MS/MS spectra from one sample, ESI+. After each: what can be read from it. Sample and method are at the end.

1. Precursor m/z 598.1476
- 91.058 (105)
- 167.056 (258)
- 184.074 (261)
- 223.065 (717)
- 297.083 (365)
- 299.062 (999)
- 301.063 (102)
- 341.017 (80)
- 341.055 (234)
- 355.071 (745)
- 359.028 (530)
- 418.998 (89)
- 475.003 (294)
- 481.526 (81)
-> Reads as siloxane background ion. tR 917 s.

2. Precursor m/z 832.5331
- 71.011 (284)
- 184.074 (999)
- 341.305 (172) (C21H41O3+)
- 519.404 (91) (C32H55O5+)
- 531.404 (112) (C33H55O5+)
-> Tentatively CCCCCCCCCCCCCCCCCC(=O)OCC(COP(=O)(O)OCCN)OC(=O)CCCC=CCC1C2CC(OO2)C1C=CC(CCCCC)OO or a related isomer (C43H78NO12P, [M+H]+). A better scan would help confirm this. tR 918 s.
Possible structures for C43H78NO12P [M+H]+ (probability): CCCCCCCCCCCCCCCCCC(=O)OCC(COP(=O)(O)OCCN)OC(=O)CCCC=CCC1C2CC(OO2)C1C=CC(CCCCC)OO 0.15; CCC=CCC(O)C=CC1OC(O)CC(O)C1CC=CCCCC(=O)OC(COC(=O)CCCCCCCCCCCCCCCCC)COP(=O)(O)OCCN 0.04; CCCCCCC=CCCCCCCCCCC(=O)OC(COC(=O)CCCC=CCC1C(O)CC(O)OC1C=CC(O)CCCCC)COP(=O)(O)OCCN 0.03; other 0.78

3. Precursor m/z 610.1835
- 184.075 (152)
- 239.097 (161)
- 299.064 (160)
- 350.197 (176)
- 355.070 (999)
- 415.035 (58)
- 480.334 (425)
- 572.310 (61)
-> Reads as siloxane background ion. A better scan would help confirm this. tR 919 s.

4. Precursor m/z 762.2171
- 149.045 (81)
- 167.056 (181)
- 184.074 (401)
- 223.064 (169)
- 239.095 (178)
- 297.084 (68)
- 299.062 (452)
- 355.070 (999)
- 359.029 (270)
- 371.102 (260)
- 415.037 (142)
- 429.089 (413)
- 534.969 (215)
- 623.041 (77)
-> Reads as siloxane background ion. tR 921 s.

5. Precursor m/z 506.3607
- 264.269 (999) (C18H34N+)
- 390.373 (312)
- 408.383 (242) (C26H50NO2+ (loss of H3PO4))
- 488.350 (262) (C26H51NO5P+ (loss of H2O))
-> Likely the lipid CerP 26:1;O2 (C26H52NO6P, [M+H]+). tR 922 s.

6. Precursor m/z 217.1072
- 71.094 (182)
- 89.060 (32) (C4H9O2+ (loss of C6H8O3))
- 101.060 (27) (C5H9O2+ (loss of C5H8O3))
- 111.045 (211) (C6H7O2+ (loss of C4H10O3))
- 129.055 (70) (C6H9O3+ (loss of C4H8O2))
- 155.070 (343) (C8H11O3+ (loss of C2H6O2))
- 173.081 (650) (C8H13O4+ (loss of C2H4O))
- 199.097 (152) (C10H15O4+ (loss of H2O))
- 217.107 (999) (precursor)
-> Tentatively Lactone G (AA-DEG), O=C1CCCCC(=O)OCCOCCO1 (C10H16O5, [M+H]+). A better scan would help confirm this. tR 923 s.
Possible structures for C10H16O5 [M+H]+ (probability): Lactone G (AA-DEG), O=C1CCCCC(=O)OCCOCCO1 0.58; other 0.42

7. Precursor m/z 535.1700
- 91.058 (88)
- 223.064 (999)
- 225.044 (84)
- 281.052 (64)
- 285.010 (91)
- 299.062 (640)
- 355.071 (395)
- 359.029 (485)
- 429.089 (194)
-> Reads as siloxane background ion. tR 925 s.

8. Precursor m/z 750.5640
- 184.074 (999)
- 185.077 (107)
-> Tentatively the lipid PS O-34:0 (C40H80NO9P, [M+H]+). tR 927 s.

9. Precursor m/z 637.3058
- 525.183 (145)
- 581.244 (999) (C29H43O8P2+ (loss of C4H8))
- 637.306 (663) (precursor)
-> Tentative composition C33H51O8P2+. This ion alone may not settle the call. tR 931 s.

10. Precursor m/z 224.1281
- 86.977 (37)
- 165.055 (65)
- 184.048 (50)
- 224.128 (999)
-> Tentative composition C12H18NO3+. tR 931 s.

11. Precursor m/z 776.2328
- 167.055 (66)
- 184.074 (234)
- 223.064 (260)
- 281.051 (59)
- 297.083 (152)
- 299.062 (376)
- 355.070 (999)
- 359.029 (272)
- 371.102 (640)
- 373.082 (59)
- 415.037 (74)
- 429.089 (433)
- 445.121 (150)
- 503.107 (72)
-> Reads as siloxane background ion. tR 932 s.

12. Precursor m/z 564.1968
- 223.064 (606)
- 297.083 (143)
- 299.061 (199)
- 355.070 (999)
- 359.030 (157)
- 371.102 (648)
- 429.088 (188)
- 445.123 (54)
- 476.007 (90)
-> Reads as siloxane background ion. tR 933 s.

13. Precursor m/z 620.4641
- 104.107 (924) (C5H14NO+)
- 121.054 (43)
- 184.073 (929)
- 602.455 (83) (C33H65NO6P+ (loss of H2O))
- 620.465 (999) (precursor)
-> Tentatively the lipid PC O-25:1 (C33H66NO7P, [M+H]+). tR 934 s.

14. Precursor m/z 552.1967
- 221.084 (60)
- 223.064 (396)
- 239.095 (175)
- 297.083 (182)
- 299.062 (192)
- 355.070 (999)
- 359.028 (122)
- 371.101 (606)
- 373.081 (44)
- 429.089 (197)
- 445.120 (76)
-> Reads as siloxane background ion. tR 934 s.

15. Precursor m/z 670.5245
- 71.040 (269)
- 181.050 (82) (C9H9O4+)
- 184.074 (102)
- 209.082 (45) (C11H13O4+)
- 253.071 (999) (C12H13O6+)
- 271.082 (202) (C12H15O7+)
-> Tentative composition C38H72NO8+. tR 934 s.

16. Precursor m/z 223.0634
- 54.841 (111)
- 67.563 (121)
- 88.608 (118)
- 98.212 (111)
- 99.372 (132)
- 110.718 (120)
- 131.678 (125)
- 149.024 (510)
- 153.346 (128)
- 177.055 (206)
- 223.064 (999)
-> Reads as calcium adduct ion (CaC10H15O3+). tR 937 s.

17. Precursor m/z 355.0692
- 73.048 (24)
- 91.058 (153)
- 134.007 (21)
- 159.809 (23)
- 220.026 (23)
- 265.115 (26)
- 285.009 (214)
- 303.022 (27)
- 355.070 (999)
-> Reads as siloxane background ion. tR 937 s.

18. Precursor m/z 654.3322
- 184.074 (129)
- 581.243 (409) (C29H43O8P2+ (loss of C4H11N))
- 637.307 (999) (C33H51O8P2+ (loss of NH3))
-> Ion C33H54NO8P2+, likely [M+NH4]+ of C33H50O8P2; structure open. A better scan would help confirm this. tR 939 s.
Possible structures for C33H50O8P2 [M+NH4]+ (probability): CC(C)(C)c1ccc(OP2(=O)OCC3(CO2)COP(=O)(Oc2ccc(C(C)(C)C)cc2C(C)(C)C)OC3)c(C(C)(C)C)c1 0.32; CC(C)(C)c1cccc(C(C)(C)C)c1OP1(=O)OCC2(CO1)COP(=O)(Oc1c(C(C)(C)C)cccc1C(C)(C)C)OC2 (in silico) 0.04; other 0.64

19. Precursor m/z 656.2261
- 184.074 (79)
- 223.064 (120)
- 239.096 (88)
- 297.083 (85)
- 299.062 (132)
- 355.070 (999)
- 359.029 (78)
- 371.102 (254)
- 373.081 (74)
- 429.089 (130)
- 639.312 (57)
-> Reads as siloxane background ion. tR 940 s.

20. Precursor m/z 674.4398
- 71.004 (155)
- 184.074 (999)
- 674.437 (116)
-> Tentatively the lipid PS O-29:3 (C35H64NO9P, [M+H]+). tR 941 s.

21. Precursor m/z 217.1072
- 89.060 (46) (C4H9O2+ (loss of C6H8O3))
- 111.045 (257) (C6H7O2+ (loss of C4H10O3))
- 129.055 (91) (C6H9O3+ (loss of C4H8O2))
- 155.070 (370) (C8H11O3+ (loss of C2H6O2))
- 173.081 (740) (C8H13O4+ (loss of C2H4O))
- 199.097 (43) (C10H15O4+ (loss of H2O))
- 217.107 (999) (precursor)
-> Ion formula C10H17O5+; adduct and structure open. A better scan would help confirm this. tR 944 s.

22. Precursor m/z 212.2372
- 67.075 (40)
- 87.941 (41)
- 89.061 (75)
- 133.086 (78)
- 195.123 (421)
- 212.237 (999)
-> Ion formula C14H30N+; adduct and structure open. A better scan would help confirm this. tR 944 s.

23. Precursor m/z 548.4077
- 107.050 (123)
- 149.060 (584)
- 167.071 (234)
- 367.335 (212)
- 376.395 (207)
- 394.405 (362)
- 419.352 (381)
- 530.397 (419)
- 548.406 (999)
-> Neutral losses: H2O to 530.397. Ranked ion formulas (unconfirmed): C29H59NO6P+ (score 0.81, explains 100%). The first would be C29H58NO6P as [M+H]+. Assuming C29H59NO6P+: assigned ions: 530.397 C29H57NO5P+, 419.352 C27H47O3+, 394.405 C26H52NO+, 376.395 C26H50N+, 367.335 C27H43+, 167.071 C9H11O3+, 149.060 C9H9O2+, 107.050 C7H7O+. tR 946 s.

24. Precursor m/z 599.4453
- 149.075 (156) (C5H13N2OS+)
- 392.352 (251) (C25H46NO2+)
- 469.383 (999) (C27H53N2O2S+ (loss of C6H10O3))
- 563.403 (52)
- 581.432 (444)
-> Ion C33H63N2O5S+, likely [M+H]+ of C33H62N2O5S; structure open. tR 947 s.
Possible structures for C33H62N2O5S [M+H]+ (probability): CCCCCCCCC=CCCCCCCCCCCCC(=O)SCCNC(=O)CCNC(=O)C(O)C(C)(C)CO (in silico) 0.12; CCCCCCCCC=CCCCCCCCCCCCC(=O)N(CCC(=O)NCCS)C(=O)C(O)C(C)(C)CO (in silico) 0.03; other 0.85

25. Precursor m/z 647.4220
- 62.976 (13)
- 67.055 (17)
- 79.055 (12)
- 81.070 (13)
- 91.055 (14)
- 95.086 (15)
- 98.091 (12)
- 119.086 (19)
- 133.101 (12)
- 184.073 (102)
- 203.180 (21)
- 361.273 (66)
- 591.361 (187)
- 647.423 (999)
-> Neutral losses: C4H8 to 591.361. By mass alone: 133.101 C10H13+, 119.086 C9H11+, 95.086 C7H11+, 91.055 C7H7+, 81.070 C6H9+, 79.055 C6H7+. tR 947 s.

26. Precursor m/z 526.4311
- 89.060 (340)
- 133.086 (509)
- 177.112 (307)
- 239.149 (49) (C10H23O6+)
- 283.178 (50)
- 310.110 (40)
- 327.202 (999) (C14H31O8+ (loss of C13H29N))
- 464.385 (48)
- 526.435 (47) (precursor)
-> Ion C27H60NO8+, likely [M+NH4]+ of C27H56O8; structure open. Class: Organooxygen compounds. tR 948 s.

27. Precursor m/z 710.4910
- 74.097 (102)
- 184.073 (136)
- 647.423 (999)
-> By mass alone: 74.097 C4H12N+. Ranked ion formulas (unconfirmed): C36H74NO8P2+ (score 0.09, explains 70%). tR 948 s.

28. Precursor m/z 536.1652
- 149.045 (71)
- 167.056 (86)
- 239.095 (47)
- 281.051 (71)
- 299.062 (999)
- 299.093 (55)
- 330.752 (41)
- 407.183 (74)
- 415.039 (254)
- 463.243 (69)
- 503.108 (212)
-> Reads as siloxane background ion. tR 948 s.

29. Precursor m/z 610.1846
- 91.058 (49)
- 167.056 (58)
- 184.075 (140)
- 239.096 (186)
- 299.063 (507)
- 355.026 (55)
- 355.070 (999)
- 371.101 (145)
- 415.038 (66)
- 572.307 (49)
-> Reads as siloxane background ion. tR 949 s.

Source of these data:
Source: Mus musculus
Instrument: Q Exactive
This injection: extract: chloroform lipid extract, 3x diluted; genotype: wild type; material: whole brain
Title: MetaboLights MTBLS378 - GNPS FDR-controlled metabolite annotation for high-resolution imaging mass spectrometry imaging MS (LC-MS assay)
Tags: GNPS Metabolomics MetaboLights
